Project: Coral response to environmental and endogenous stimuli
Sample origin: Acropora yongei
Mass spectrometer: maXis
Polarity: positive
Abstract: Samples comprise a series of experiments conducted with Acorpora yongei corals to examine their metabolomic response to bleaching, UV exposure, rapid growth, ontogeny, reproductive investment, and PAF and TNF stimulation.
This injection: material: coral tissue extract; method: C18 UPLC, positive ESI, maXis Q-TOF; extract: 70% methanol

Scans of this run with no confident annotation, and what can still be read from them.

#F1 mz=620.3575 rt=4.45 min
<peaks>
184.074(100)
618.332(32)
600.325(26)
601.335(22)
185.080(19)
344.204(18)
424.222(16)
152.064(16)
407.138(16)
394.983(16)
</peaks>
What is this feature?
Ion formula probably C30H55NO10P+. Confidence 0.57.
Fragment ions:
  m/z 344.204 C17H30NO6+

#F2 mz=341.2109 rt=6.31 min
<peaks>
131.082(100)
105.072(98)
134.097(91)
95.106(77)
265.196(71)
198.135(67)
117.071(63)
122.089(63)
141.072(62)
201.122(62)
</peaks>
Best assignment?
Ion formula probably C22H29O3+. Some main peaks are unassigned, so the spectrum may be mixed.

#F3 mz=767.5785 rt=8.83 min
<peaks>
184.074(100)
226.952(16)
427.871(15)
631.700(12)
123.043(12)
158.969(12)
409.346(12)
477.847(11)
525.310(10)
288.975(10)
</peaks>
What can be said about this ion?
Ion formula C44H81NO7P+; adduct and structure open. The selected precursor is its M+1 isotope peak. Confidence 0.90.

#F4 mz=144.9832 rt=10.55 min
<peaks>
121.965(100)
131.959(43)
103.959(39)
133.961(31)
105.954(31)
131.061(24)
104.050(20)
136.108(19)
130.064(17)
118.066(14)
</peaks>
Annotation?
Reads as inorganic or metal-containing ion. Confidence 0.80.

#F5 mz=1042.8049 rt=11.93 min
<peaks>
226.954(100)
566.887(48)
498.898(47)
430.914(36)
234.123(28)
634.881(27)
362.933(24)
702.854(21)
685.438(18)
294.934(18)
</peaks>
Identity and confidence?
Ion formula probably C64H109NNaO8+. Another ion of the same compound would help confirm this. Some main peaks are unassigned, so the spectrum may be mixed.
